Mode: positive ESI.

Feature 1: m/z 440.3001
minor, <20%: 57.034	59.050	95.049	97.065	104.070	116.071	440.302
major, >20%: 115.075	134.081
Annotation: C24H42NO6+; most likely C24H41NO6 as [M+H]+. No structure assigned. A better scan would help confirm this. Estimated probability 0.72. Retention time: 3.1 min.

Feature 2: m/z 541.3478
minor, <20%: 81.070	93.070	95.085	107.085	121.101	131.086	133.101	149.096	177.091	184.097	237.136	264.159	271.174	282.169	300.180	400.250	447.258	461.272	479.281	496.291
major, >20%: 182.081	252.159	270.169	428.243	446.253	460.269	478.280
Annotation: Precursor loses C2H7N to 496.291. Ion formula probably C28H49N2O8+. Estimated probability 0.84. Retention time: 3.1 min.

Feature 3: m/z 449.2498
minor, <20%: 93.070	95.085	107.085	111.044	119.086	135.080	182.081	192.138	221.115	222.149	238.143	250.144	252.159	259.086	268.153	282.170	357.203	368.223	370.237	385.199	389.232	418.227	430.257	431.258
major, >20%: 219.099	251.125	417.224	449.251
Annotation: Precursor loses CH4O to 417.224. Low-mass fragments fit 135.080 C9H11O+, 119.086 C9H11+, 93.070 C7H9+. Retention time: 3.1 min.

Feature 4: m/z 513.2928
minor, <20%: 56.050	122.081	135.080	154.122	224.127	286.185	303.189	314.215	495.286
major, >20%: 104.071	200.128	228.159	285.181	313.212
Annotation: Low-mass fragments fit 104.071 C4H10NO2+, 56.050 C3H6N+. Retention time: 3.1 min.

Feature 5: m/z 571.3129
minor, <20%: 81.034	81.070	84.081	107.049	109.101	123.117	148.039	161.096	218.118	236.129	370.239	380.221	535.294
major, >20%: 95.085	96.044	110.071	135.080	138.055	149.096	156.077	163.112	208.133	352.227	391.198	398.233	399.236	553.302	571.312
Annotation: Precursor loses H2O to 553.302, 2 H2O to 535.294. C30H43N4O7+; most likely C30H42N4O7 as [M+H]+. No structure assigned. Estimated probability 0.84. Retention time: 3.1 min.

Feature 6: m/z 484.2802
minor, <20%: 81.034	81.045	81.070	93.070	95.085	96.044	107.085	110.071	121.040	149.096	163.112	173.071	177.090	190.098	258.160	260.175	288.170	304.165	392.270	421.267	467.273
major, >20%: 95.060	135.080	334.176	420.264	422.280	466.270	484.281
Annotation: Precursor loses H2O to 466.270, CH2O2 + H2O to 420.264. C27H38N3O5+; most likely C27H37N3O5 as [M+H]+. No structure assigned. Estimated probability 0.85. Retention time: 3.1 min.

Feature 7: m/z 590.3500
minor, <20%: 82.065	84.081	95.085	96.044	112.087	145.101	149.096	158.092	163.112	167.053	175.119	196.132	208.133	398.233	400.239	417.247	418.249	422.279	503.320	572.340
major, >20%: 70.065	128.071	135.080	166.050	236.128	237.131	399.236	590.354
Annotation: Precursor loses H2O to 572.340. Low-mass fragments fit 135.080 C9H11O+, 128.071 C6H10NO2+, 70.065 C4H8N+. Possible markers: 70.065 (proline immonium). Ranked ion formulas (unconfirmed): C25H48N7O9+ (score 0.16, explains 100%). Retention time: 3.2 min.

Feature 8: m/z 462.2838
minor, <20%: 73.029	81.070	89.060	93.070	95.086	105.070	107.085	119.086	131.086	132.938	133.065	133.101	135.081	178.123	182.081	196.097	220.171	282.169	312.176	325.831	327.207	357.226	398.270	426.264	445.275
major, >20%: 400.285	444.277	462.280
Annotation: Low-mass fragments fit 95.086 C7H11+, 93.070 C7H9+, 81.070 C6H9+. Retention time: 3.2 min.

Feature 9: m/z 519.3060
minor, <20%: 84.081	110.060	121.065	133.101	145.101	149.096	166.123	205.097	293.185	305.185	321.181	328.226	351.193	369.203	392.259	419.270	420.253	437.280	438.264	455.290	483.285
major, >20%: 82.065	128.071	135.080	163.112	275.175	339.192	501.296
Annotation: Precursor loses H2O to 501.296. C28H43N2O7+; most likely C28H42N2O7 as [M+H]+. No structure assigned. Estimated probability 0.89. Retention time: 3.2 min.

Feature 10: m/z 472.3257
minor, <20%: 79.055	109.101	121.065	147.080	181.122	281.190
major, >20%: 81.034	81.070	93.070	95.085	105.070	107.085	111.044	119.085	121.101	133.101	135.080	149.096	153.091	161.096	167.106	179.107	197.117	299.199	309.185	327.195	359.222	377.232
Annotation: Ion formula probably C25H46NO7+. This ion alone may not settle the call. Estimated probability 0.64. Retention time: 3.2 min.

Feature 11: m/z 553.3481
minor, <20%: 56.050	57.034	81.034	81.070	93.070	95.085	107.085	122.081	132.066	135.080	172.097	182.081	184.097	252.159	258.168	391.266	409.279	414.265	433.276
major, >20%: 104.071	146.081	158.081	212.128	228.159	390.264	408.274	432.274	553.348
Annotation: Ion formula probably C29H49N2O8+. Estimated probability 0.65. Retention time: 3.2 min.

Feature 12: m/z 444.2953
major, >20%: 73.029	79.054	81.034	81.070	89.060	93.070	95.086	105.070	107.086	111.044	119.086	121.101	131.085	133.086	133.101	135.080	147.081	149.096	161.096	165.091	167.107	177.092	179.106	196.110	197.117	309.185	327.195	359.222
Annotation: Ion formula probably C23H42NO7+. Estimated probability 0.68. Retention time: 3.2 min.

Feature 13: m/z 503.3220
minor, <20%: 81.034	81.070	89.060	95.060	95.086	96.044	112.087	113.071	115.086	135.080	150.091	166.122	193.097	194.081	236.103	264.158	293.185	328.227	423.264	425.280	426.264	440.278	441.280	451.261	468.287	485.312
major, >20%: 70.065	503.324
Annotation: Precursor loses H2O to 485.312. Low-mass fragments fit 135.080 C9H11O+, 113.071 C5H9N2O+, 70.065 C4H8N+. Possible markers: 70.065 (proline immonium). Ranked ion formulas (unconfirmed): C27H43N4O5+ (score 0.49, explains 95%). Retention time: 3.2 min.

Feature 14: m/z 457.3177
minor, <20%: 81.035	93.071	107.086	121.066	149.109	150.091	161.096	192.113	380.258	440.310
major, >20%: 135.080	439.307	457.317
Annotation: Precursor loses H2O to 439.307. Low-mass fragments fit 150.091 C9H12NO+. Retention time: 3.2 min.

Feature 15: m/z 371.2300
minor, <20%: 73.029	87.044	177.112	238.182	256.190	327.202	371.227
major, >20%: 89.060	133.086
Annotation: Likely Octaethylene glycol, OCCOCCOCCOCCOCCOCCOCCOCCO or a close isomer (C16H34O9, [M+H]+). Estimated probability 0.77. Retention time: 3.2 min.
Structure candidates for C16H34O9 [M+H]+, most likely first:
- 46% Octaethylene glycol, OCCOCCOCCOCCOCCOCCOCCOCCO
- 54% none of these

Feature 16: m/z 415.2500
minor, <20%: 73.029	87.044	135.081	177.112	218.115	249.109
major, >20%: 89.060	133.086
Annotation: Ion formula probably C25H35O5+. A better scan would help confirm this. Estimated probability 0.82. Retention time: 3.3 min.

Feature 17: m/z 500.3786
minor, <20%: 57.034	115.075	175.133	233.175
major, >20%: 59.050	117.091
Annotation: Likely PPG (8), CC(O)COC(C)COC(C)COC(C)COC(C)COC(C)COC(C)COC(C)CO (C24H50O9, [M+NH4]+). Likely class: Organooxygen compounds. Estimated probability 0.72. Retention time: 3.3 min.
Structure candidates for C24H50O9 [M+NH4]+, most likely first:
- 72% PPG (8), CC(O)COC(C)COC(C)COC(C)COC(C)COC(C)COC(C)COC(C)CO
- 6% CC(O)COC(C)COC(C)COC(C)COCC(C)OCC(C)OCC(C)OCC(C)O
- 22% none of these

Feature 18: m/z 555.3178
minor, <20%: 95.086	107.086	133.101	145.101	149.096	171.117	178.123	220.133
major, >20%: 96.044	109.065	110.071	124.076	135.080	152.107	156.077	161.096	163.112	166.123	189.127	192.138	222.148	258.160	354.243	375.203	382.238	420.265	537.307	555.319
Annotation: Precursor loses H2O to 537.307. Ion formula probably C30H43N4O6+. Estimated probability 0.79. Retention time: 3.3 min.

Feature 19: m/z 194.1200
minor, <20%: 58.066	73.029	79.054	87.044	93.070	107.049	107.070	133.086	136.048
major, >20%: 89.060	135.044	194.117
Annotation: C11H16NO2+; most likely C11H15NO2 as [M+H]+. No structure assigned. Estimated probability 0.82. Retention time: 3.3 min.
Structure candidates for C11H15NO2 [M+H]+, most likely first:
- 20% Butyl 4-aminobenzoate, CCCCOC(=O)c1ccc(N)cc1
- 4% pentyl pyridine-4-carboxylate, CCCCCOC(=O)c1ccncc1
- 76% none of these

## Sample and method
Source given for the study: environmental samples
Mass spectrometer: Q Exactive
Preparation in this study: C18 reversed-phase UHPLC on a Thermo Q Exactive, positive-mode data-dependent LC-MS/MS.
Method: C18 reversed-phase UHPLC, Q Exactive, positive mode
Dataset: EMP 500 Metabolomics
Keywords: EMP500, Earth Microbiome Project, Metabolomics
